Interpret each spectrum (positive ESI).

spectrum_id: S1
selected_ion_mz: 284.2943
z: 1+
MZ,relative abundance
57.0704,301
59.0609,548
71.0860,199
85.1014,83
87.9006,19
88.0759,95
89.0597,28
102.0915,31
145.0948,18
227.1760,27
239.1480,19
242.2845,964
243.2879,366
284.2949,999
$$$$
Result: Tentatively N-hexadecylacetamide, CCCCCCCCCCCCCCCCNC(C)=O or a related isomer (C18H37NO, [M+H]+). Estimated probability 0.59. tR 348 s.
Candidates for C18H37NO [M+H]+, with the chance of each: N-hexadecylacetamide, CCCCCCCCCCCCCCCCNC(C)=O (59%); other (41%)
Annotated peaks: 284.2949 C18H38NO+ precursor; 242.2845 C16H36N+ loss of C2H2O; 88.0759 C4H10NO+ loss of C14H28; 85.1014 C6H13+ loss of C12H25NO; 71.0860 C5H11+; 57.0704 C4H9+

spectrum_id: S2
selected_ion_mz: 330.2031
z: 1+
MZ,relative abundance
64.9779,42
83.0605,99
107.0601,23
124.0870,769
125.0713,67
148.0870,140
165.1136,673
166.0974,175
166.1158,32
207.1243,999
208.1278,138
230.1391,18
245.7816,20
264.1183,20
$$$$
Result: Tentative formulas, best first: C15H28N3O5+ (score 0.18, explains 80%). tR 365 s.

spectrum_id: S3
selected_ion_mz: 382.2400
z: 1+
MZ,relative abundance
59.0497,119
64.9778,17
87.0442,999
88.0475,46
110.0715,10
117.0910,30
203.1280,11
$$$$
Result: Small ions: 87.0442 C4H7O2+, 59.0497 C3H7O+. tR 368 s.

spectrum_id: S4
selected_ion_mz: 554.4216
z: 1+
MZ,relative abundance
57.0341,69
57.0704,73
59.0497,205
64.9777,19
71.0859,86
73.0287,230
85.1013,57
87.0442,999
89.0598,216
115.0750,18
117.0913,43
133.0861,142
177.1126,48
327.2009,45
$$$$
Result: Small ions: 89.0598 C4H9O2+, 87.0442 C4H7O2+, 85.1013 C6H13+, 73.0287 C3H5O2+, 71.0859 C5H11+, 59.0497 C3H7O+, 57.0704 C4H9+, 57.0341 C3H5O+. Commonly read as 89.0598 (polyethylene glycol unit), though other structures fit. Tentative formulas, best first: C28H60NO9+ (score 0.11, explains 89%). tR 388 s.

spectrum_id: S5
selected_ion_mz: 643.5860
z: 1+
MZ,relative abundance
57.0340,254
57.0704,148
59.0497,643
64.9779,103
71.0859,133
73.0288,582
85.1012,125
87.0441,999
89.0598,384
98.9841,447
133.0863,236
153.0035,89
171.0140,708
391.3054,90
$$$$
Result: Small ions: 89.0598 C4H9O2+, 87.0441 C4H7O2+, 85.1012 C6H13+, 73.0288 C3H5O2+, 71.0859 C5H11+, 59.0497 C3H7O+, 57.0704 C4H9+, 57.0340 C3H5O+. Commonly read as 89.0598 (polyethylene glycol unit), though other structures fit. tR 377 s.

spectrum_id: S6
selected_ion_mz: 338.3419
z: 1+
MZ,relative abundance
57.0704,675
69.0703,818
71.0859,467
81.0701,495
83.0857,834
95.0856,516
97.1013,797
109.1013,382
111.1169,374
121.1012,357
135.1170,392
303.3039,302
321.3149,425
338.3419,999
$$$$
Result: C22H44NO+; most likely C22H43NO as [M+H]+. No structure assigned. Class: Fatty Acyls. Estimated probability 0.94. tR 360 s.
Annotated peaks: 338.3419 C22H44NO+ precursor; 321.3149 C22H41O+ loss of NH3; 303.3039 C22H39+ loss of H2O + NH3; 135.1170 C10H15+; 121.1012 C9H13+; 111.1169 C8H15+; 109.1013 C8H13+; 97.1013 C7H13+; 95.0856 C7H11+; 83.0857 C6H11+; 81.0701 C6H9+; 71.0859 C5H11+; 69.0703 C5H9+; 57.0704 C4H9+

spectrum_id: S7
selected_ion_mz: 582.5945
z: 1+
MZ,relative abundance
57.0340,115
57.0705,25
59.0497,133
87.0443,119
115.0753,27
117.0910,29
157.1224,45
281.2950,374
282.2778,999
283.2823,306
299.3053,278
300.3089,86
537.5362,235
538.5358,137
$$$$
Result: Tentatively N-[2-(hexadecanoylamino)ethyl]octadecanamide, CCCCCCCCCCCCCCCCCC(=O)NCCNC(=O)CCCCCCCCCCCCCCC or a related isomer (C36H72N2O2, [M+NH4]+). Estimated probability 0.70. tR 350 s.
Candidates for C36H72N2O2 [M+NH4]+, with the chance of each: N-[2-(hexadecanoylamino)ethyl]octadecanamide, CCCCCCCCCCCCCCCCCC(=O)NCCNC(=O)CCCCCCCCCCCCCCC (70%); other (30%)
Annotated peaks: 538.5358 C33H68N3O2+ loss of C3H8; 537.5362 C34H69N2O2+ loss of C2H7N; 299.3053 C18H39N2O+; 282.2778 C18H36NO+; 281.2950 C18H37N2+; 157.1224 C9H17O2+; 87.0443 C4H7O2+; 59.0497 C3H7O+; 57.0340 C3H5O+

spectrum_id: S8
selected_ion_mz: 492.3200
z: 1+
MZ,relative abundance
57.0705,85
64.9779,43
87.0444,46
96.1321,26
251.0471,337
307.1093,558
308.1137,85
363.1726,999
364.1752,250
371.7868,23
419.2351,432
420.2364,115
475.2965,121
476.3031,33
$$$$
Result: Best ion formula, uncertain: C28H47NO4P+. This scan alone may not settle the call. Estimated probability 0.55. tR 409 s.
Candidates for C28H43O4P [M+NH4]+, with the chance of each: bis(2,4-ditert-butylphenyl) hydrogen phosphate, CC(C)(C)c1ccc(OP(=O)(O)Oc2ccc(C(C)(C)C)cc2C(C)(C)C)c(C(C)(C)C)c1 (34%); other (66%)
Annotated peaks: 475.2965 C28H44O4P+ loss of NH3; 419.2351 C24H36O4P+ loss of C4H11N; 363.1726 C20H28O4P+ loss of C8H19N; 307.1093 C16H20O4P+ loss of C12H27N; 57.0705 C4H9+

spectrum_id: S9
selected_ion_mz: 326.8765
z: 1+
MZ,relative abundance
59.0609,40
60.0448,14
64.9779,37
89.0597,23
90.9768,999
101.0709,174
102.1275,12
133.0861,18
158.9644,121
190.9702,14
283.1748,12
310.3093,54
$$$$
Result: Reads as inorganic or metal-containing ion. Estimated probability 0.80. tR 376 s.

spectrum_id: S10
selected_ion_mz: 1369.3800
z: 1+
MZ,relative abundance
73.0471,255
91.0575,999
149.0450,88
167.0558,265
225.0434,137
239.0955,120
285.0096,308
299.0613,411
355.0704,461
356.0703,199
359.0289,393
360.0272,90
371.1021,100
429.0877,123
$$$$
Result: Reads as siloxane background ion. Estimated probability 0.95. tR 403 s.

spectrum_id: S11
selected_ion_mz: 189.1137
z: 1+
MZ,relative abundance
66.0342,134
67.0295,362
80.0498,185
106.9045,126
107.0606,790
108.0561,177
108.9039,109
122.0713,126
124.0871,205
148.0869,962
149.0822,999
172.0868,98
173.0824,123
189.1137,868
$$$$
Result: Best ion formula, uncertain: C10H13N4+. Estimated probability 0.69. tR 374 s.
Annotated peaks: 189.1137 C10H13N4+ precursor; 173.0824 C9H9N4+ loss of CH4; 172.0868 C10H10N3+ loss of NH3; 149.0822 C7H9N4+ loss of C3H4; 148.0869 C8H10N3+ loss of C2H3N; 124.0871 C6H10N3+ loss of C4H3N; 122.0713 C6H8N3+ loss of C4H5N; 108.0561 C5H6N3+ loss of C5H7N; 107.0606 C6H7N2+ loss of C4H6N2; 80.0498 C5H6N+ loss of C5H7N3; 67.0295 C3H3N2+ loss of C7H10N2; 66.0342 C4H4N+ loss of C6H9N3

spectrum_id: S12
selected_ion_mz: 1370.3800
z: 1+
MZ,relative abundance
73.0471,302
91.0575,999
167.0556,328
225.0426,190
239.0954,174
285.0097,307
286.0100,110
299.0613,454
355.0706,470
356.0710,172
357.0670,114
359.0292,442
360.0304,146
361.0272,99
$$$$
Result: Reads as siloxane background ion. Estimated probability 0.95. tR 371 s.

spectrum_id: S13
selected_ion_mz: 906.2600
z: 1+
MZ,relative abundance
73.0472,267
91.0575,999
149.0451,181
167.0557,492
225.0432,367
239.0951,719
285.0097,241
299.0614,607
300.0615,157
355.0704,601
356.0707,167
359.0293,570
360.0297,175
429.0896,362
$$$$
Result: Reads as siloxane background ion. Estimated probability 0.95. tR 409 s.

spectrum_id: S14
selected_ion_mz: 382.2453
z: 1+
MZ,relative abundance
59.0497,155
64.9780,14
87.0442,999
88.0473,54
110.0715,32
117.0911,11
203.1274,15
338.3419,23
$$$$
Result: C17H36NO8+; most likely C17H32O8 as [M+NH4]+. No structure assigned. This scan alone may not settle the call. Estimated probability 0.78. tR 385 s.
Annotated peaks: 87.0442 C4H7O2+; 59.0497 C3H7O+

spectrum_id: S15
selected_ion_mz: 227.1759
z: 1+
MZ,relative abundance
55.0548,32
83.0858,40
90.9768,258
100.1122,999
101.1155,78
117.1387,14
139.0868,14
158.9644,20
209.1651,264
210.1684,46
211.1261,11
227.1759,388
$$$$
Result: C12H23N2O2+; most likely C12H22N2O2 as [M+H]+. No structure assigned. Estimated probability 0.85. tR 397 s.
Candidates for C12H22N2O2 [M+H]+, with the chance of each: 1,8-diazacyclotetradecane-2,7-dione, O=C1CCCCC(=O)NCCCCCCN1 (57%); other (43%)
Annotated peaks: 227.1759 C12H23N2O2+ precursor; 209.1651 C12H21N2O+ loss of H2O; 100.1122 C6H14N+ loss of C6H9NO2; 83.0858 C6H11+ loss of C6H12N2O2

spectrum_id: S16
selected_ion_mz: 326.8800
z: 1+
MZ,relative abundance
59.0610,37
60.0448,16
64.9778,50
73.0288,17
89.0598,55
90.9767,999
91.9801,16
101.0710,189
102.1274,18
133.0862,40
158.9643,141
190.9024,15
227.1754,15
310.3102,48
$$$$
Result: Reads as inorganic or metal-containing ion. Estimated probability 0.80. tR 365 s.

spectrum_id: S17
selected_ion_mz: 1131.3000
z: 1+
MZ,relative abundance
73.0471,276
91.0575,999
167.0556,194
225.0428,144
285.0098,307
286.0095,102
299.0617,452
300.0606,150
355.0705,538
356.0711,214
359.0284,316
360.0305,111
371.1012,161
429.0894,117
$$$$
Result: Reads as siloxane background ion. Estimated probability 0.95. tR 411 s.

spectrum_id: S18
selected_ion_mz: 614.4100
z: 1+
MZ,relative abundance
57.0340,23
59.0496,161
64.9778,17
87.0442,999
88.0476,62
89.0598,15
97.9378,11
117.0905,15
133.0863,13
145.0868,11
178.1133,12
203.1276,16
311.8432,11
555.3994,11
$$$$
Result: Best ion formula, uncertain: C29H60NO12+. Estimated probability 0.52. tR 373 s.
Annotated peaks: 87.0442 C4H7O2+; 59.0496 C3H7O+

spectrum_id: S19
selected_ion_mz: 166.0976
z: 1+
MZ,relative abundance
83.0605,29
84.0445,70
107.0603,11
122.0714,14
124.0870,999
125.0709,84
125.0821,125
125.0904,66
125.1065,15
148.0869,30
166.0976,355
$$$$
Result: C8H12N3O+; most likely C8H11N3O as [M+H]+. No structure assigned. Estimated probability 0.89. tR 354 s.
Candidates for C8H11N3O [M+H]+, with the chance of each: N-(2,5-dimethylpyrimidin-4-yl)acetamide, CC(=O)Nc1nc(C)ncc1C (in silico) (9%); CC(=O)Nc1cnc(C)nc1C (in silico) (4%); CC(=O)Nc1nc(C)cnc1C (in silico) (4%); other (83%)
Annotated peaks: 166.0976 C8H12N3O+ precursor; 125.0709 C6H9N2O+ loss of C2H3N; 124.0870 C6H10N3+ loss of C2H2O; 84.0445 C4H6NO+ loss of C4H6N2

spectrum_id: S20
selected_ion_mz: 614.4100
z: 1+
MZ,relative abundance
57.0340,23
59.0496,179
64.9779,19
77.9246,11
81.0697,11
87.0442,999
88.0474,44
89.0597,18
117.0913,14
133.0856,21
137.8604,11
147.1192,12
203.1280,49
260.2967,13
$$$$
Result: Best ion formula, uncertain: C29H60NO12+. Estimated probability 0.52. tR 406 s.
Annotated peaks: 203.1280 C10H19O4+; 87.0442 C4H7O2+; 59.0496 C3H7O+

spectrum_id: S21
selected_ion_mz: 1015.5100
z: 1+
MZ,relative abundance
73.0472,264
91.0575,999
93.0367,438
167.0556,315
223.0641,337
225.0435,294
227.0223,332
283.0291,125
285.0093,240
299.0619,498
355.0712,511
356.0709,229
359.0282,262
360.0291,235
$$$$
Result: Reads as siloxane background ion. Estimated probability 0.95. tR 375 s.

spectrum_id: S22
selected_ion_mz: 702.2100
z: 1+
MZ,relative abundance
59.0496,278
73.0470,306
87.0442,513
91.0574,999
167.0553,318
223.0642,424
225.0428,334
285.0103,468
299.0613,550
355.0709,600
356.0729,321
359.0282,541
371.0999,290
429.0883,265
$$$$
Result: Reads as siloxane background ion. Estimated probability 0.95. tR 355 s.

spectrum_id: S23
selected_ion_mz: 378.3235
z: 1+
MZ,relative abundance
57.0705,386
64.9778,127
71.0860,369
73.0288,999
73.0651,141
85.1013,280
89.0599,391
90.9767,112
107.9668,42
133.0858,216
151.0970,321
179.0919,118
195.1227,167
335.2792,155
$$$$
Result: Best ion formula, uncertain: C20H44NO5+. The call may need more than this one scan. Estimated probability 0.50. tR 398 s.
Annotated peaks: 335.2792 C18H39O5+ loss of C2H5N; 195.1227 C8H19O5+ loss of C12H25N; 179.0919 C7H15O5+ loss of C13H29N; 151.0970 C6H15O4+; 85.1013 C6H13+; 73.0651 C4H9O+; 73.0288 C3H5O2+; 71.0860 C5H11+; 57.0705 C4H9+

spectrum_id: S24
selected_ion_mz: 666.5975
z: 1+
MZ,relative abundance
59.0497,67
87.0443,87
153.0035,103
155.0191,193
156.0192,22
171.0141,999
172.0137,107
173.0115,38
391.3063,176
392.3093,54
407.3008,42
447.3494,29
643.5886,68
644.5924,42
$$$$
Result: Small ions: 87.0443 C4H7O2+, 59.0497 C3H7O+. tR 391 s.

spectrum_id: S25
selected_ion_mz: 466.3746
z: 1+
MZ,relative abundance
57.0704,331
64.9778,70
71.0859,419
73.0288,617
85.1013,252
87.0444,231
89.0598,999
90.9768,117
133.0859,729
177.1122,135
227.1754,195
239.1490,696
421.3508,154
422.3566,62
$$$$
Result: C24H52NO7+; most likely C24H48O7 as [M+NH4]+. No structure assigned. Estimated probability 0.89. tR 371 s.
Candidates for C24H48O7 [M+NH4]+, with the chance of each: CCCCCCCCCCCCCC(=O)OCCOCCOCCOCCOCCO (7%); CCCCCCCCCCCCCOCCOCCOCCOCCOCCOC=O (in silico) (7%); CCCCCCCCCCCCOCCOCCOCCOCCOCCOC(C)=O (4%); other (82%)
Annotated peaks: 421.3508 C23H49O6+ loss of CH3NO; 239.1490 C10H23O6+; 87.0444 C4H7O2+; 85.1013 C6H13+; 73.0288 C3H5O2+; 71.0859 C5H11+; 57.0704 C4H9+

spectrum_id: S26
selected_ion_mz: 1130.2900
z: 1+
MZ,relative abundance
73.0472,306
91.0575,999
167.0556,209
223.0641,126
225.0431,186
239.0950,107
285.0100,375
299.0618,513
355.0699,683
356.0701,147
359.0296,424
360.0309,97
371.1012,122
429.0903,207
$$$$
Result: Reads as siloxane background ion. Estimated probability 0.95. tR 400 s.

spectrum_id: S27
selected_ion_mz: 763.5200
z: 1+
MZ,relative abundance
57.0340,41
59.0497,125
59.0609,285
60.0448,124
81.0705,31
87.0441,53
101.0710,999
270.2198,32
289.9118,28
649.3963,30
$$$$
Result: Small ions: 101.0710 C4H9N2O+, 87.0441 C4H7O2+, 60.0448 C2H6NO+, 59.0609 C2H7N2+, 59.0497 C3H7O+. tR 385 s.

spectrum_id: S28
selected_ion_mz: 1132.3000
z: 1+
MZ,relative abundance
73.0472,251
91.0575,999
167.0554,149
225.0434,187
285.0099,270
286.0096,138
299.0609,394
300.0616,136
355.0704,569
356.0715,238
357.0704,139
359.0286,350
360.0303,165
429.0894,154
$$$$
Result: Reads as siloxane background ion. Estimated probability 0.95. tR 389 s.

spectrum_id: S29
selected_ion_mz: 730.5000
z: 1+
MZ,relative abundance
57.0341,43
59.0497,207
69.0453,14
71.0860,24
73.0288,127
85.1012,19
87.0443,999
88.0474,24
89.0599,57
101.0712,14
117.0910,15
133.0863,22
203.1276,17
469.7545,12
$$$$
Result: Small ions: 89.0599 C4H9O2+, 87.0443 C4H7O2+, 73.0288 C3H5O2+, 59.0497 C3H7O+. tR 401 s.

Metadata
Mass spectrometer: Q Exactive
Sample: method: Q Exactive, Vanquish, DDA, positive mode; run type: blank
Project: cyclic peptide 94NPD2 - positive mode
